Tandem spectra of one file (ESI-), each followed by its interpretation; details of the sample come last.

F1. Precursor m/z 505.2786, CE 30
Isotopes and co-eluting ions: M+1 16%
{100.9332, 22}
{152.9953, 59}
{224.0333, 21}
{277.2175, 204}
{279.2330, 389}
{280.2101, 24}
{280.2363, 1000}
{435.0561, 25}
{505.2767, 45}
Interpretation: Best ion formula, uncertain: C24H43NO8P-. The selected precursor is its M+1 isotope peak. tR 1.9 min.

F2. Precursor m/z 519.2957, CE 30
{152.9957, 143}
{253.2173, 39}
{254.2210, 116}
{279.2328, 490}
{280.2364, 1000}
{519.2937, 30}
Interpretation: Best ion formula, uncertain: C25H45NO8P-. The selected precursor is its M+1 isotope peak. tR 2.0 min.

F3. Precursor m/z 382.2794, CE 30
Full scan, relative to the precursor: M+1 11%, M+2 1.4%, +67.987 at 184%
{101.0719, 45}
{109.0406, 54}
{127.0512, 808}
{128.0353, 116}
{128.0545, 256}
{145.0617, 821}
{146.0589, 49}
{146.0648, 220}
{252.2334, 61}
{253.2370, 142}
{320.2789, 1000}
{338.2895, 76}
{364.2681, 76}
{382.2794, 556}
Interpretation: Ion formula C21H37N2O4-; adduct and structure open. The selected precursor is its M+1 isotope peak. Confidence 0.97. tR 2.2 min.

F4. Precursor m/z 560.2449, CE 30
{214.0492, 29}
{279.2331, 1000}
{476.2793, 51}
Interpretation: Ranked ion formulas (unconfirmed): C28H38N3O7S-, score 0.10. tR 2.4 min.

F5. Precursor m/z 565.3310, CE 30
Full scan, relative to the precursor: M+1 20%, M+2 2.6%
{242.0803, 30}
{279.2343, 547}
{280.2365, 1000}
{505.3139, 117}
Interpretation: Ion formula C27H51NO9P-; adduct and structure open. The selected precursor is its M+1 isotope peak. tR 2.4 min.

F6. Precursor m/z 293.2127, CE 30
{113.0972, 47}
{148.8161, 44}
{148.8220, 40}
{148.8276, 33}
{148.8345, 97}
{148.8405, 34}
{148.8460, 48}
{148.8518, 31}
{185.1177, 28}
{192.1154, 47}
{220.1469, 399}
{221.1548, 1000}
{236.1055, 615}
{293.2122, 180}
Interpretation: Best ion formula, uncertain: C18H29O3-. May be an in-source fragment. Confidence 0.88. The spectrum may be mixed. tR 2.8 min.
Annotated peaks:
- 113.0972 = C7H13O-
- 220.1469 = C14H20O2-•
- 221.1548 = C14H21O2- (loss of C4H8O)
- 293.2122 = C18H29O3- precursor

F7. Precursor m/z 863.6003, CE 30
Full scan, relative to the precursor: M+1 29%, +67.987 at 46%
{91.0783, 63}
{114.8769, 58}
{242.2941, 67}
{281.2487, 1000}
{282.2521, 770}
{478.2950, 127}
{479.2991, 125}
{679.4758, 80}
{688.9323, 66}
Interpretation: Best ion formula, uncertain: C49H85NO9P-. The selected precursor is its M+1 isotope peak. Confidence 0.66. tR 3.4 min.

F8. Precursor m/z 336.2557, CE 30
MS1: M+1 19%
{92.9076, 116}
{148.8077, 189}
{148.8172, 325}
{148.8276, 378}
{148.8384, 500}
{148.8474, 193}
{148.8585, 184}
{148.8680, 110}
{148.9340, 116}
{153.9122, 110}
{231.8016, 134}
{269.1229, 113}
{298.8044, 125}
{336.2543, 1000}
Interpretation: Best ion formula, uncertain: C20H34NO3-. A better scan would help confirm this. Some main peaks are unassigned, so the spectrum may be mixed. tR 3.4 min.

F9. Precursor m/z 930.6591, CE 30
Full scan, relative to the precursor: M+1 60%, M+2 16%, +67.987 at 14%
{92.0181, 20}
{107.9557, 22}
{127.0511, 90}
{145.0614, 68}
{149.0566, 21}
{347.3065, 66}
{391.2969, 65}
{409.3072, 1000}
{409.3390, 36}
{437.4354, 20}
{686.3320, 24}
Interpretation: Unknown. tR 3.5 min.

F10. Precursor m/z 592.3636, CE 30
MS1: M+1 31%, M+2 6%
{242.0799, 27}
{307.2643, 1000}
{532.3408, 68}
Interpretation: A weak lead: LPC 20:2, C28H54NO7P, [M+HCOO]-. Confidence 0.56. tR 3.6 min.
Annotated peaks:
- 307.2643 = C20H35O2-
- 532.3408 = C27H51NO7P- (loss of C2H4O2)

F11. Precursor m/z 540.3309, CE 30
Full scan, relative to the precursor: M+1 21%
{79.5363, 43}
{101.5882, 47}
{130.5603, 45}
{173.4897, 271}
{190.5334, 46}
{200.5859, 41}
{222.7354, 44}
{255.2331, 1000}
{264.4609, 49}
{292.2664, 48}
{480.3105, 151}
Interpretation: Likely the lipid LPC 16:0 (C24H50NO7P, [M+HCOO]-). Confidence 0.80. tR 4.2 min.
Annotated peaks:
- 255.2331 = C16H31O2-
- 292.2664 = C19H34NO-
- 480.3105 = C23H47NO7P- (loss of C2H4O2)

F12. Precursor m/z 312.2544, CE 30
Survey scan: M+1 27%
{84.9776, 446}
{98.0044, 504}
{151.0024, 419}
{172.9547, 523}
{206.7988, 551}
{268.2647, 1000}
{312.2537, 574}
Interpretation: [M-H]- of C18H35NO3; a weak lead is N-palmitoylglycine, CCCCCCCCCCCCCCCC(=O)NCC(=O)O or something close to it. tR 4.4 min.

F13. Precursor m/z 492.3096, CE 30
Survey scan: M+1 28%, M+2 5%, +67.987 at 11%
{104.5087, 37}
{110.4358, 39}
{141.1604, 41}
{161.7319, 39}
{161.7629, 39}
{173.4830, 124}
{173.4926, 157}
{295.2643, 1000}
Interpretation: Likely the lipid LPE 19:1 (C24H48NO7P, [M-H]-). A better scan would help confirm this. Confidence 0.76. tR 4.4 min.
Annotated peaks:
- 295.2643 = C19H35O2-

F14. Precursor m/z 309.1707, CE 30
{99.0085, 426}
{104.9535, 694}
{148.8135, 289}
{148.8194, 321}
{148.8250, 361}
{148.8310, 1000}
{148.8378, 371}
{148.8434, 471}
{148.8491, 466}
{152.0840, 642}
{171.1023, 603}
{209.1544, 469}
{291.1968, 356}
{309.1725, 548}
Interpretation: Best ion formula, uncertain: C17H25O5-. The call may need more than this one scan. Some main peaks are unassigned, so the spectrum may be mixed. The spectrum may be mixed. tR 4.5 min.

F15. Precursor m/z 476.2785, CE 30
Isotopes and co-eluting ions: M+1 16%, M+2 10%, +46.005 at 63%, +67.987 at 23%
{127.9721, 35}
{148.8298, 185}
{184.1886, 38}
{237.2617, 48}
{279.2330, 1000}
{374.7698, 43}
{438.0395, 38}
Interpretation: Ion C23H43NO7P-, likely [M-H]- of C23H44NO7P; structure open. Likely class: Glycerophospholipids. Confidence 0.98. tR 4.5 min.
Annotated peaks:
- 279.2330 = C18H31O2-

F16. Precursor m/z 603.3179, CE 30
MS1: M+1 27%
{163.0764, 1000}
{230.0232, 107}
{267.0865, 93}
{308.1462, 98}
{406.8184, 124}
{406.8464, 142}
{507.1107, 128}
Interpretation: Ranked ion formulas (unconfirmed): C33H47O10-, score 0.19. tR 4.6 min.

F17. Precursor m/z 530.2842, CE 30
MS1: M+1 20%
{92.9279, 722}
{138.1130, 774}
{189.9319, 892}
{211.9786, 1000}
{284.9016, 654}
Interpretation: Best ion formula, uncertain: C30H41O8-. The selected precursor is its M+1 isotope peak. tR 4.8 min.

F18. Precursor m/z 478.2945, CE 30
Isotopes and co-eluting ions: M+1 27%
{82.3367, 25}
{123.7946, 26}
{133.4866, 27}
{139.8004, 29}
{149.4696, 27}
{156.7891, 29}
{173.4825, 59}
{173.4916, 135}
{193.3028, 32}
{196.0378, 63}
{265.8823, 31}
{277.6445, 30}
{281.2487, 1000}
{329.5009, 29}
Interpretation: Ion C23H45NO7P-, likely [M-H]- of C23H46NO7P; structure open. Confidence 0.81. tR 5.0 min.
Annotated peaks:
- 196.0378 = C5H11NO5P-
- 281.2487 = C18H33O2-

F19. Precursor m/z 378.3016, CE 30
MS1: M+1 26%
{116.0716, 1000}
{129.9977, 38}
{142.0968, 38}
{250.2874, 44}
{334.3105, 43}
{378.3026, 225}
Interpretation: A weak lead: FA 18:2 amide of valine, C23H41NO3, [M-H]-. Confidence 0.60. tR 5.1 min.
Annotated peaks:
- 116.0716 = C5H10NO2-
- 334.3105 = C22H40NO- (loss of CO2)
- 378.3026 = C23H40NO3- precursor

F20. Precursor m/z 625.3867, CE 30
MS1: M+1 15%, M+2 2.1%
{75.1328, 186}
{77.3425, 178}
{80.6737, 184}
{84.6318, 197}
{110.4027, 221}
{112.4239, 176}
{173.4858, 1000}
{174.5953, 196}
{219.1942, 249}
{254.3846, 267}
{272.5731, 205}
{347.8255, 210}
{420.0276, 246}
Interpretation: Best ion formula, uncertain: C34H55O10-. The selected precursor is its M+2 isotope peak. tR 5.2 min.

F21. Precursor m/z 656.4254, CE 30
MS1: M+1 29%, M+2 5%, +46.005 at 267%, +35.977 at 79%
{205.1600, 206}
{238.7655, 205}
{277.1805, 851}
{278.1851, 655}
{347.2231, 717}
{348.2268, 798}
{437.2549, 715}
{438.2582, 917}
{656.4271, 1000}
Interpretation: Best ion formula, uncertain: C39H59O8-. The selected precursor is its M+1 isotope peak. tR 5.3 min.

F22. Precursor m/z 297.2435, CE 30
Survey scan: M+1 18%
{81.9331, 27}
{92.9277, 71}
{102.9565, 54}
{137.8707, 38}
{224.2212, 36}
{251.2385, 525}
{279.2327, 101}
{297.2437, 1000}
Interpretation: Best ion formula, uncertain: C18H33O3-. May be an in-source fragment. Confidence 0.75. tR 5.3 min.
Annotated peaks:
- 251.2385 = C17H31O- (loss of CH2O2)
- 279.2327 = C18H31O2- (loss of H2O)
- 297.2437 = C18H33O3- precursor

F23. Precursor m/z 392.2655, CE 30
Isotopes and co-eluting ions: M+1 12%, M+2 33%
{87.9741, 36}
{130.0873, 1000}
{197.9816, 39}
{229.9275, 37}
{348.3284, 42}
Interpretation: Ranked ion formulas (unconfirmed): C19H38NO7-, score 0.57. tR 5.6 min.

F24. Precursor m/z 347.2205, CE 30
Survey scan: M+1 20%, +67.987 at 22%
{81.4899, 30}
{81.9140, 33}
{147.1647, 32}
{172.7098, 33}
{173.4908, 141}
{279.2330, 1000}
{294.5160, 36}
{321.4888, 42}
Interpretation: Ion formula C19H32NaO4-; adduct and structure open. This ion alone may not settle the call. Confidence 0.94. tR 5.9 min.
Annotated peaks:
- 279.2330 = C18H31O2- (loss of CHNaO2)

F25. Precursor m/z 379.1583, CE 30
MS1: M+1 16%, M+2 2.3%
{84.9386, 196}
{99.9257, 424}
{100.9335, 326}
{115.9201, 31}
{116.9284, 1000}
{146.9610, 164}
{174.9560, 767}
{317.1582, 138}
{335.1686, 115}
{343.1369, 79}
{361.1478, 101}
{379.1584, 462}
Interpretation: Mass differences fit H2O to 361.1478, CO2 to 335.1686. tR 5.9 min.

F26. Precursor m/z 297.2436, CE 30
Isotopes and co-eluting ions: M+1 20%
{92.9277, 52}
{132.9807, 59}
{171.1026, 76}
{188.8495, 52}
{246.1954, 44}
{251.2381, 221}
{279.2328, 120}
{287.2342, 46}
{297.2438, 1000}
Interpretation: Ion formula C18H33O3-; adduct and structure open. A better scan would help confirm this. Confidence 0.96. tR 5.9 min.
Annotated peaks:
- 171.1026 = C9H15O3-
- 251.2381 = C17H31O- (loss of CH2O2)
- 279.2328 = C18H31O2- (loss of H2O)
- 297.2438 = C18H33O3- precursor

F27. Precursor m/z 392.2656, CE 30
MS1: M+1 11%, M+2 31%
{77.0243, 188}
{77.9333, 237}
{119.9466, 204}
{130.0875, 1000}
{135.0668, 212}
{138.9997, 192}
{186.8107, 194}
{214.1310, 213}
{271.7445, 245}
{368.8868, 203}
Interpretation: Ranked ion formulas (unconfirmed): C19H38NO7-, score 0.12. tR 6.1 min.

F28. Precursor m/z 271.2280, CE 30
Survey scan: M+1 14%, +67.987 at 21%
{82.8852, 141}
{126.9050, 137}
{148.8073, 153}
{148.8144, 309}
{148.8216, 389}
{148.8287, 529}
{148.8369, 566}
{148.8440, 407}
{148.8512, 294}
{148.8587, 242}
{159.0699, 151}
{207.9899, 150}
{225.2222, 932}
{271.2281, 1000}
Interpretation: Ion formula C16H31O3-; adduct and structure open. A better scan would help confirm this. Some main peaks are unassigned, so the spectrum may be mixed. tR 6.3 min.

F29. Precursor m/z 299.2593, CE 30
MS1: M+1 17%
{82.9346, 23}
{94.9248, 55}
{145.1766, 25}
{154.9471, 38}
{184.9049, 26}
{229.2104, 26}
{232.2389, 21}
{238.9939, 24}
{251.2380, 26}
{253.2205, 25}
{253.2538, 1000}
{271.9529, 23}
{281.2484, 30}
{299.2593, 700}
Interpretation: Ion formula C18H35O3-; adduct and structure open. A better scan would help confirm this. Confidence 0.98. tR 6.8 min.
Annotated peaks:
- 253.2538 = C17H33O- (loss of CH2O2)
- 299.2593 = C18H35O3- precursor

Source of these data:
Sample origin: Helicoverpa armigera
MS platform: Thermo Fusion Tribrid Orbitrap
This injection: material: whole larvae; treatment: artificial diet with rCanPI-7 protease inhibitor; medium: artificial diet; method: negative mode; time: late response (48 h); chromatography: Reversed phase; ACQUITY UPLC HSS T3 (100 x 2.1mm,1.8um)
Project: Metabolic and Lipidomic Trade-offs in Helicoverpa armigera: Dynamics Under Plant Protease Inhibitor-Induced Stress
